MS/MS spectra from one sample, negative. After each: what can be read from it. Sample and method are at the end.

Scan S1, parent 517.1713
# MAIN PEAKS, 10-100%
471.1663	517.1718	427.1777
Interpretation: The ion is C26H29O11-.
Annotated peaks: 427.1777 C24H27O7- (loss of C2H2O4); 471.1663 C25H27O9- (loss of CH2O2); 517.1718 C26H29O11- precursor

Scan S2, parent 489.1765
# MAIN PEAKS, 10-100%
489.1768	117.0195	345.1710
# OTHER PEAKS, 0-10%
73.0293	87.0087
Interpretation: Tentative composition C25H29O10-.
Annotated peaks: 73.0293 C3H5O2-; 87.0087 C3H3O3-; 117.0195 C4H5O4-; 345.1710 C20H25O5-; 489.1768 C25H29O10- precursor

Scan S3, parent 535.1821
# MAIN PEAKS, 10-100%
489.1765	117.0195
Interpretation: Tentative composition C26H31O12-.
Annotated peaks: 117.0195 C4H5O4-; 489.1765 C25H29O10- (loss of CH2O2)

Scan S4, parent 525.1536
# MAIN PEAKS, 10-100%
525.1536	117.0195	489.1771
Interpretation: Tentative composition C25H30ClO10-.
Annotated peaks: 117.0195 C4H5O4-; 489.1771 C25H29O10- (loss of HCl); 525.1536 C25H30ClO10- precursor

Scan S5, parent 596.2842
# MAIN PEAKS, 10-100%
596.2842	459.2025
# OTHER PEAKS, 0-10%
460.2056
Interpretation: Tentatively the lipid PC 18:2;O4 (C26H48NO12P, [M-H]-). This scan alone may not settle the call.
Annotated peaks: 459.2025 C25H31O8-; 596.2842 C26H47NO12P- precursor

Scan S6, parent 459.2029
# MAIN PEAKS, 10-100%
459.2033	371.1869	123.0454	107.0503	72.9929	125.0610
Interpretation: Tentative composition C25H31O8-.
Annotated peaks: 72.9929 C2HO3-; 107.0503 C7H7O-; 123.0454 C7H7O2-; 125.0610 C7H9O2-; 371.1869 C22H27O5- (loss of C3H4O3); 459.2033 C25H31O8- precursor

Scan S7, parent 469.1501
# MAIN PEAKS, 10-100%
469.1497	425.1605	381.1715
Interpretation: The ion is C25H25O9-.
Annotated peaks: 381.1715 C23H25O5- (loss of C2O4); 425.1605 C24H25O7- (loss of CO2); 469.1497 C25H25O9- precursor
Chance of each structure for C25H26O9 [M-H]-: Chrysogenolide A, CC1OC(=O)C23C4C5OC(=O)C4(C)CC4C6(CO6)C6=CC(=O)OC(C)(C)C6=CC(OC12O5)C43C: 0.12; other: 0.88

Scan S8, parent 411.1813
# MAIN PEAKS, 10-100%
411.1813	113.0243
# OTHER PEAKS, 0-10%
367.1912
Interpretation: Tentative composition C24H27O6-.
Annotated peaks: 113.0243 C5H5O3-; 367.1912 C23H27O4- (loss of CO2); 411.1813 C24H27O6- precursor

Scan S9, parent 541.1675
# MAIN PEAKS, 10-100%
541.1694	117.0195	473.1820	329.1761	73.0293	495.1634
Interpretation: Tentative composition C26H30NaO11-. This ion alone may not settle the call.
Annotated peaks: 73.0293 C3H5O2-; 117.0195 C4H5O4-; 329.1761 C20H25O4-; 473.1820 C25H29O9- (loss of CHNaO2); 495.1634 C25H28NaO9- (loss of CH2O2); 541.1694 C26H30NaO11- precursor

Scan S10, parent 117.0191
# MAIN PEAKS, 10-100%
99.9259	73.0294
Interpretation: The ion is C4H5O4-.

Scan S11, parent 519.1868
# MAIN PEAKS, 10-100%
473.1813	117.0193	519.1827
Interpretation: The ion is C26H31O11-.
Annotated peaks: 117.0193 C4H5O4-; 473.1813 C25H29O9- (loss of CH2O2); 519.1827 C26H31O11- precursor

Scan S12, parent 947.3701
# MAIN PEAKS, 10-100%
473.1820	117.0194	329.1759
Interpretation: Tentative composition C50H59O18-.
Annotated peaks: 117.0194 C4H5O4-; 329.1759 C20H25O4-; 473.1820 C25H29O9-

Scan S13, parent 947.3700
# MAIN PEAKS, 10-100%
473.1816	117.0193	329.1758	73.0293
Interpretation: Tentative composition C50H59O18-.
Annotated peaks: 73.0293 C3H5O2-; 117.0193 C4H5O4-; 329.1758 C20H25O4-; 473.1816 C25H29O9-

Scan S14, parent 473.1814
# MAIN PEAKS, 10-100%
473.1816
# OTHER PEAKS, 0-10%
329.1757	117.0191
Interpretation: Tentative composition C25H29O9-.
Annotated peaks: 117.0191 C4H5O4-; 329.1757 C20H25O4-; 473.1816 C25H29O9- precursor

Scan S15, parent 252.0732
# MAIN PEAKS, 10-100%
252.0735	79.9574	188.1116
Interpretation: C9H18NO3S2-; most likely C9H19NO3S2 as [M-H]-. No structure assigned.
Annotated peaks: 188.1116 C9H18NOS- (loss of O2S); 252.0735 C9H18NO3S2- precursor
